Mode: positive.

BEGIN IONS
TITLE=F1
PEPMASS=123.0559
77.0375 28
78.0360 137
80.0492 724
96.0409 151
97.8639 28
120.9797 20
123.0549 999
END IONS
Nicotinamide, NC(=O)c1cccnc1; C6H6N2O, [M+H]+. No standard was run. Likely class: Pyridines and derivatives. This scan alone may not settle the call. (p = 0.92). Retention 128 s.
Assigned peaks: 80.0492 C5H6N+ (HNCO lost); 123.0549 precursor
Candidates for C6H6N2O [M+H]+, with the chance of each: 92% Nicotinamide, NC(=O)c1cccnc1; 8% other

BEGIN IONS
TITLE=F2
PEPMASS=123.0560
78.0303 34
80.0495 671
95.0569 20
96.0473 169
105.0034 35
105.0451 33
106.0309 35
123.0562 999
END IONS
Likely Nicotinamide, NC(=O)c1cccnc1 (C6H6N2O, [M+H]+). Likely class: Pyridines and derivatives. This scan alone may not settle the call. (p = 0.83). Retention 129 s.
Assigned peaks: 80.0495 C5H6N+ (HNCO lost); 105.0451 C6H5N2+ (H2O lost); 123.0562 precursor
Candidates for C6H6N2O [M+H]+, with the chance of each: 83% Nicotinamide, NC(=O)c1cccnc1; 17% other

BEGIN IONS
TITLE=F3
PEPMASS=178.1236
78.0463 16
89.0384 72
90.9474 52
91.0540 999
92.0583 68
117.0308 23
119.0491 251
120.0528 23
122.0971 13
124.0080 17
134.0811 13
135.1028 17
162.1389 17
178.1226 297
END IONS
The ion is C11H16NO+. This scan alone may not settle the call. (p = 0.96). Retention 132 s.
Assigned peaks: 89.0384 C7H5+ (C4H11NO lost); 91.0540 C7H7+ (C4H9NO lost); 119.0491 C8H7O+ (C3H9N lost); 178.1226 precursor
Candidates for C11H16NO [M]+, with the chance of each: 18% (2-formylphenyl)methyl-trimethylazanium, C[N+](C)(C)Cc1ccccc1C=O; 16% trimethyl(phenacyl)azanium, C[N+](C)(C)CC(=O)c1ccccc1; 10% trimethyl-(4-methylbenzoyl)azanium, Cc1ccc(C(=O)[N+](C)(C)C)cc1; 56% other

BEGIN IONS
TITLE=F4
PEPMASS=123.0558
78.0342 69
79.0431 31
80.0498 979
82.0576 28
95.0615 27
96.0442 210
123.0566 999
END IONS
Likely Nicotinamide, NC(=O)c1cccnc1 (C6H6N2O, [M+H]+). (p = 0.89). Retention 121 s.
Assigned peaks: 78.0342 C5H4N+ (CH3NO lost); 80.0498 C5H6N+ (HNCO lost); 96.0442 C5H6NO+ (HCN lost); 123.0566 precursor
Candidates for C6H6N2O [M+H]+, with the chance of each: 89% Nicotinamide, NC(=O)c1cccnc1; 11% other

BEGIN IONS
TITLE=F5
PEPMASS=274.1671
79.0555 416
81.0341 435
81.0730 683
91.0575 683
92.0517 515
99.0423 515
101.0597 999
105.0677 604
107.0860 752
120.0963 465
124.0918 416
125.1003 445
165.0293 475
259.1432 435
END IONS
Fragments with one fitting formula: 107.0860 C8H11+, 79.0555 C6H7+. Retention 145 s.

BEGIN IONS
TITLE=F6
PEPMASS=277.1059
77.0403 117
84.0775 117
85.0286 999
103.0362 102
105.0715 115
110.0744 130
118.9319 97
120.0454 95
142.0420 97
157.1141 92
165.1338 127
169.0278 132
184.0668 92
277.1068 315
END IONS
Ion formula probably C15H17O5+. This scan alone may not settle the call. (p = 0.78). Retention 133 s.
Assigned peaks: 85.0286 C4H5O2+; 105.0715 C8H9+; 277.1068 precursor

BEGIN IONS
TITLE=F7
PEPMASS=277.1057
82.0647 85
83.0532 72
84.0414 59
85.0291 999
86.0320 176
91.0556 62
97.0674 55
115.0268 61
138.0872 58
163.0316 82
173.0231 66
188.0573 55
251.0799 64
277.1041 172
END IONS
Ion formula probably C15H17O5+. This scan alone may not settle the call. (p = 0.79). Retention 134 s.
Assigned peaks: 85.0291 C4H5O2+; 91.0556 C7H7+

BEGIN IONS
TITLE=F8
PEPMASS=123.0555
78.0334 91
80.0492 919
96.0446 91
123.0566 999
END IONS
Likely Nicotinamide, NC(=O)c1cccnc1 (C6H6N2O, [M+H]+). Likely class: Pyridines and derivatives. (p = 0.89). Retention 124 s.
Assigned peaks: 78.0334 C5H4N+ (CH3NO lost); 80.0492 C5H6N+ (HNCO lost); 96.0446 C5H6NO+ (HCN lost); 123.0566 precursor
Candidates for C6H6N2O [M+H]+, with the chance of each: 89% Nicotinamide, NC(=O)c1cccnc1; 11% other

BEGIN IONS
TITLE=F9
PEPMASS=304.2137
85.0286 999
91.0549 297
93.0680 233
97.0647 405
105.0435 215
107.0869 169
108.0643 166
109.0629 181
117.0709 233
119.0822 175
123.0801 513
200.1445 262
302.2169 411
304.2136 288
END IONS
The ion is C15H30NO5+. Likely class: Fatty Acyls. This scan alone may not settle the call. (p = 0.93). Retention 143 s.
Assigned peaks: 85.0286 C4H5O2+; 91.0549 C7H7+; 97.0647 C6H9O+; 107.0869 C8H11+; 108.0643 C3H10NO3+; 117.0709 C9H9+; 123.0801 C8H11O+; 200.1445 C14H18N+; 304.2136 precursor

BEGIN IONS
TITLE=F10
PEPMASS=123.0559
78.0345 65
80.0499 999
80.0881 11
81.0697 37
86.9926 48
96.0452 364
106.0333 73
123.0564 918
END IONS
Likely Nicotinamide, NC(=O)c1cccnc1 (C6H6N2O, [M+H]+). (p = 0.89). Retention 126 s.
Assigned peaks: 78.0345 C5H4N+ (CH3NO lost); 80.0499 C5H6N+ (HNCO lost); 96.0452 C5H6NO+ (HCN lost); 123.0564 precursor
Candidates for C6H6N2O [M+H]+, with the chance of each: 89% Nicotinamide, NC(=O)c1cccnc1; 11% other

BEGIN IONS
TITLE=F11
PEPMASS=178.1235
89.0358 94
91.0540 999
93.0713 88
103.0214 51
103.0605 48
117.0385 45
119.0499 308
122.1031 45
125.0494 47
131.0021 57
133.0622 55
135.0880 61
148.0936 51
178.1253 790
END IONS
Precursor loses C3H9N to 119.0499. Ranked ion formulas (unconfirmed): C11H16NO+ (score 0.63, explains 40%). If right, neutral C11H15NO, [M+H]+. Under C11H16NO+: fragment formulas: 119.0499 C8H7O+, 93.0713 C7H9+, 91.0540 C7H7+. Retention 134 s.

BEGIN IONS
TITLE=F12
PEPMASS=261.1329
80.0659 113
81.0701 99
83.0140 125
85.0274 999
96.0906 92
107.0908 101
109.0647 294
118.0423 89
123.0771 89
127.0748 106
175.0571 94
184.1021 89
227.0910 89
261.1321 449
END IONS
Fragments with one fitting formula: 83.0140 C4H3O2+, 81.0701 C6H9+. Ranked ion formulas (unconfirmed): C12H21O6+ (score 0.47, explains 45%). Retention 140 s.

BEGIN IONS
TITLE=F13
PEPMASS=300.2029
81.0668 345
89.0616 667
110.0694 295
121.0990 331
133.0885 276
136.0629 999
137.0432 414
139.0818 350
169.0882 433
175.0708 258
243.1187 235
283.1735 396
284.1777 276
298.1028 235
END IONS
Ion formula probably C12H30NO7+. The call may need more than this one scan. Much of the strong signal is not assigned to this ion. Retention 137 s.

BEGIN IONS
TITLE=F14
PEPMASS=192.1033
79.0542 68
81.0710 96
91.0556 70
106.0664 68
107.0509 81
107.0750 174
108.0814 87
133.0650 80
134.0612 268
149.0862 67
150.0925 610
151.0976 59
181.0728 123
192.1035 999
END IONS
Ion formula probably C11H14NO2+. (p = 0.79). Retention 142 s.
Assigned peaks: 79.0542 C6H7+; 81.0710 C6H9+; 91.0556 C7H7+; 106.0664 C7H8N+ (C4H6O2 lost); 108.0814 C7H10N+ (C4H4O2 lost); 133.0650 C9H9O+ (C2H5NO lost); 134.0612 C8H8NO+ (C3H6O lost); 150.0925 C9H12NO+ (C2H2O lost); 192.1035 precursor

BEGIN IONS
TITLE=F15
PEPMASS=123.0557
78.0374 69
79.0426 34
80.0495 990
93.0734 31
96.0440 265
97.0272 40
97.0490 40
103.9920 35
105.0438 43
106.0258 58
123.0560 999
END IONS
Likely Nicotinamide, NC(=O)c1cccnc1 (C6H6N2O, [M+H]+). Likely class: Pyridines and derivatives. (p = 0.90). Retention 130 s.
Assigned peaks: 80.0495 C5H6N+ (HNCO lost); 96.0440 C5H6NO+ (HCN lost); 105.0438 C6H5N2+ (H2O lost); 123.0560 precursor
Candidates for C6H6N2O [M+H]+, with the chance of each: 90% Nicotinamide, NC(=O)c1cccnc1; 10% other

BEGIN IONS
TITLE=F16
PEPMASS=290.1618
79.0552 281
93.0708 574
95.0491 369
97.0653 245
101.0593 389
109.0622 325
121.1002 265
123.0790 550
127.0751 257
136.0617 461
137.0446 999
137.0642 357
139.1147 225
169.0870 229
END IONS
Ion formula probably C13H24NO6+. This scan alone may not settle the call. (p = 0.78). Retention 140 s.
Assigned peaks: 79.0552 C6H7+; 93.0708 C7H9+; 95.0491 C6H7O+; 97.0653 C6H9O+; 101.0593 C5H9O2+; 121.1002 C9H13+; 127.0751 C7H11O2+; 136.0617 C4H10NO4+; 137.0446 C4H9O5+; 169.0870 C9H13O3+

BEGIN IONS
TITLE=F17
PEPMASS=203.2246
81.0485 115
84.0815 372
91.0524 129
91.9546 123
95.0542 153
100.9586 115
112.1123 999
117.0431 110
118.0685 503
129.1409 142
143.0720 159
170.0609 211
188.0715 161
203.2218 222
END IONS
The ion is C10H27N4+. This scan alone may not settle the call. Much of the strong signal is not assigned to this ion. Retention 130 s.

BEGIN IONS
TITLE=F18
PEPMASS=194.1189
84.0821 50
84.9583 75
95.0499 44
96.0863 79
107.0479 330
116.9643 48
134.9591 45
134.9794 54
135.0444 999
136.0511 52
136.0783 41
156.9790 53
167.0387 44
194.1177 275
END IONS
Ion formula probably C11H16NO2+. This scan alone may not settle the call. (p = 0.90). Retention 130 s.
Assigned peaks: 84.0821 C5H10N+; 95.0499 C6H7O+ (C5H9NO lost); 135.0444 C8H7O2+ (C3H9N lost); 194.1177 precursor

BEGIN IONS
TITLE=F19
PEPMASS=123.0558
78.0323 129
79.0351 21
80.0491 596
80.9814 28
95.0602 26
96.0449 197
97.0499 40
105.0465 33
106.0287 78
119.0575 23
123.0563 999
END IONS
Likely Nicotinamide, NC(=O)c1cccnc1 (C6H6N2O, [M+H]+). Likely class: Pyridines and derivatives. (p = 0.89). Retention 126 s.
Assigned peaks: 80.0491 C5H6N+ (HNCO lost); 95.0602 C5H7N2+ (CO lost); 96.0449 C5H6NO+ (HCN lost); 106.0287 C6H4NO+ (NH3 lost); 123.0563 precursor
Candidates for C6H6N2O [M+H]+, with the chance of each: 89% Nicotinamide, NC(=O)c1cccnc1; 11% other

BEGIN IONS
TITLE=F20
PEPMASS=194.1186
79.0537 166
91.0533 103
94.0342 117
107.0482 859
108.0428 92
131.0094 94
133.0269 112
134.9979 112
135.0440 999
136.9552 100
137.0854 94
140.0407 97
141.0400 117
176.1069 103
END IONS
C11H16NO2+; most likely C11H15NO2 as [M+H]+. No structure assigned. (p = 0.82). Retention 134 s.
Assigned peaks: 79.0537 C6H7+; 91.0533 C7H7+; 107.0482 C7H7O+ (C4H9NO lost); 135.0440 C8H7O2+ (C3H9N lost); 176.1069 C11H14NO+ (H2O lost)

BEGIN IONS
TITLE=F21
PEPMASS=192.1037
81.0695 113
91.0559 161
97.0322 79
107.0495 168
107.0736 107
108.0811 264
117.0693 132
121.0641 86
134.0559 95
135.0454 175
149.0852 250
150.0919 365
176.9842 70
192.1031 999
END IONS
Ion formula probably C11H14NO2+. (p = 0.50). Retention 144 s.
Assigned peaks: 81.0695 C6H9+; 107.0495 C7H7O+ (C4H7NO lost); 108.0811 C7H10N+ (C4H4O2 lost); 117.0693 C9H9+ (C2H5NO2 lost); 121.0641 C8H9O+ (C3H5NO lost); 135.0454 C8H7O2+ (C3H7N lost); 150.0919 C9H12NO+ (C2H2O lost); 192.1031 precursor

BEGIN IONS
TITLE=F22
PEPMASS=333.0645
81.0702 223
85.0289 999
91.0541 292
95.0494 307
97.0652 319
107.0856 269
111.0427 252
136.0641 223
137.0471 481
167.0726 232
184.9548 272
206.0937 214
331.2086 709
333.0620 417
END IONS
[M+Na]+ of C12H14N4O4S; probably Sulfadimethoxine, COc1cc(NS(=O)(=O)c2ccc(N)cc2)nc(OC)n1 or a near isomer. Another ion of the same compound would help confirm this. (p = 0.74). Retention 148 s.
Assigned peaks: 81.0702 C6H9+; 85.0289 C4H5O2+; 91.0541 C7H7+; 95.0494 C6H7O+; 97.0652 C6H9O+; 107.0856 C8H11+; 111.0427 C4H8NaO2+; 137.0471 C5H5N4O+; 206.0937 C10H12N3O2+; 333.0620 precursor

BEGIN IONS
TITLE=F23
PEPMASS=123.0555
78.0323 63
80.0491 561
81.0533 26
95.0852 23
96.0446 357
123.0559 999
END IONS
Likely Nicotinamide, NC(=O)c1cccnc1 (C6H6N2O, [M+H]+). Likely class: Pyridines and derivatives. (p = 0.90). Retention 122 s.
Assigned peaks: 80.0491 C5H6N+ (HNCO lost); 96.0446 C5H6NO+ (HCN lost); 123.0559 precursor
Candidates for C6H6N2O [M+H]+, with the chance of each: 90% Nicotinamide, NC(=O)c1cccnc1; 10% other

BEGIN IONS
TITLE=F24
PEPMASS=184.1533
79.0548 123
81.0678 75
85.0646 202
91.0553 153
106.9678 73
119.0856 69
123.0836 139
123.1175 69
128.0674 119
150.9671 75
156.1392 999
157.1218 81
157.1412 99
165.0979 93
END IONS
Unknown. Retention 149 s.

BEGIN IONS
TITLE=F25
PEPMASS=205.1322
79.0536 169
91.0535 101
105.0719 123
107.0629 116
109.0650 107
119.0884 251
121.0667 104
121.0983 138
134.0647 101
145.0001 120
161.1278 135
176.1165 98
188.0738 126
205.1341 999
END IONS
The ion is C12H17N2O+. This scan alone may not settle the call. Retention 149 s.

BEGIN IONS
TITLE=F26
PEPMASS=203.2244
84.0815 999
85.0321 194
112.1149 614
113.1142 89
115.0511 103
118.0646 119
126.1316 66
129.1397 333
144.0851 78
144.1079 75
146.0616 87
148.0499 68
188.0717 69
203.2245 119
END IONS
Likely Spermine, NCCCNCCCCNCCCN (C10H26N4, [M+H]+). Likely class: Organonitrogen compounds. This scan alone may not settle the call. (p = 0.81). Retention 131 s.
Assigned peaks: 84.0815 C5H10N+; 129.1397 C7H17N2+ (C3H10N2 lost); 203.2245 precursor
Candidates for C10H26N4 [M+H]+, with the chance of each: 81% Spermine, NCCCNCCCCNCCCN; 19% other

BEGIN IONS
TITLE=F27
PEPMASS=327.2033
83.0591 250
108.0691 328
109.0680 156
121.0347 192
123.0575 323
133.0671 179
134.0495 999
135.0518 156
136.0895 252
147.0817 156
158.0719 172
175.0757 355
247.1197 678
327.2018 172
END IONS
Ion formula probably C14H31O8+. The call may need more than this one scan. Much of the strong signal is not assigned to this ion. Retention 139 s.

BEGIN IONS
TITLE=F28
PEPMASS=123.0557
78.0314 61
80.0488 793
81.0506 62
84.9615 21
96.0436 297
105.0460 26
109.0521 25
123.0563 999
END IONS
Likely Nicotinamide, NC(=O)c1cccnc1 (C6H6N2O, [M+H]+). Likely class: Pyridines and derivatives. (p = 0.90). Retention 125 s.
Assigned peaks: 80.0488 C5H6N+ (HNCO lost); 96.0436 C5H6NO+ (HCN lost); 123.0563 precursor
Candidates for C6H6N2O [M+H]+, with the chance of each: 90% Nicotinamide, NC(=O)c1cccnc1; 10% other

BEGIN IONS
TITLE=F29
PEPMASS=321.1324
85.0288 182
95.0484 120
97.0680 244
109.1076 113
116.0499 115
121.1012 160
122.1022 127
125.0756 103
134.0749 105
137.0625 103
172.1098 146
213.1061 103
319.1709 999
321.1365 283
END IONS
Fragments with one fitting formula: 116.0499 C8H6N+, 85.0288 C4H5O2+. Retention 137 s.

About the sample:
Organism: Mus musculus
Mass spectrometer: maXis
Health: uninfected control
Material: heart tissue
Dataset: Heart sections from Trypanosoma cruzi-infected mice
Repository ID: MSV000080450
